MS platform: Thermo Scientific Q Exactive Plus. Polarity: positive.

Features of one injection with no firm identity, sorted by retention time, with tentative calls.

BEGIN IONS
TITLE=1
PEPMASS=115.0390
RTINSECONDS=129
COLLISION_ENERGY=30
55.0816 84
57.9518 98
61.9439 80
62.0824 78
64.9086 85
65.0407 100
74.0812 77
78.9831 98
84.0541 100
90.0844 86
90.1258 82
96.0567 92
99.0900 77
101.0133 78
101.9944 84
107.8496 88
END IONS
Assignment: Tentative composition C5H7O3+. This ion alone may not settle the call. Some main peaks are unassigned, so the spectrum may be mixed. The spectrum may be mixed.

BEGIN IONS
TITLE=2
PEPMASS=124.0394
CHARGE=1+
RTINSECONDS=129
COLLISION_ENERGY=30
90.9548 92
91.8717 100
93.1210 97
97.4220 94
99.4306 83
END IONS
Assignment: Tentative composition C6H6NO2+. Some main peaks are unassigned, so the spectrum may be mixed.

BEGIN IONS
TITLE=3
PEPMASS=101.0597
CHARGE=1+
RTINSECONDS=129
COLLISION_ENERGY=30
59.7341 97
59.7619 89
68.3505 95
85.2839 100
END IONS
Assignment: Tentative composition C5H9O2+. A better scan would help confirm this. Some main peaks are unassigned, so the spectrum may be mixed.

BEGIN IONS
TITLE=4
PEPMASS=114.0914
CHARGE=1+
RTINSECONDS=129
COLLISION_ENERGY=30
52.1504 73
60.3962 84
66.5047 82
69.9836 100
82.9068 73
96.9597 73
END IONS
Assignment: Tentative composition C6H12NO+. Some main peaks are unassigned, so the spectrum may be mixed.

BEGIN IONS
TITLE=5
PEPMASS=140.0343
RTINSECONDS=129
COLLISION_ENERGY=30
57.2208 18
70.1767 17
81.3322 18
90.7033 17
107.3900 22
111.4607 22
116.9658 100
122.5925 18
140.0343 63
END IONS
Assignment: Ion formula C6H6NO3+; adduct and structure open. May be an in-source fragment. Some main peaks are unassigned, so the spectrum may be mixed. The spectrum may be mixed.

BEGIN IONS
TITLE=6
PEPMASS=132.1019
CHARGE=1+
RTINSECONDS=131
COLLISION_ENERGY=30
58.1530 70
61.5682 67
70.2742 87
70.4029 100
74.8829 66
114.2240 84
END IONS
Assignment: Ion formula C6H14NO2+; adduct and structure open. A better scan would help confirm this. Some main peaks are unassigned, so the spectrum may be mixed.

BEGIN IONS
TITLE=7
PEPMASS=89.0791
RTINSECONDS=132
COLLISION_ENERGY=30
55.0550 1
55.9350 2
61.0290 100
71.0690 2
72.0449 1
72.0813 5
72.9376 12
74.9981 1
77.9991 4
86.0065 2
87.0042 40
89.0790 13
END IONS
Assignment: Tentative composition C4H10NO+. What was isolated is the M+1 isotope of that ion. The spectrum may be mixed.

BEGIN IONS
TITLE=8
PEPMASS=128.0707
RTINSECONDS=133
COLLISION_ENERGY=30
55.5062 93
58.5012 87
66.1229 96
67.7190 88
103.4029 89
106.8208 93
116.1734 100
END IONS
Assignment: Tentative composition C6H10NO2+. This ion alone may not settle the call. Some main peaks are unassigned, so the spectrum may be mixed.
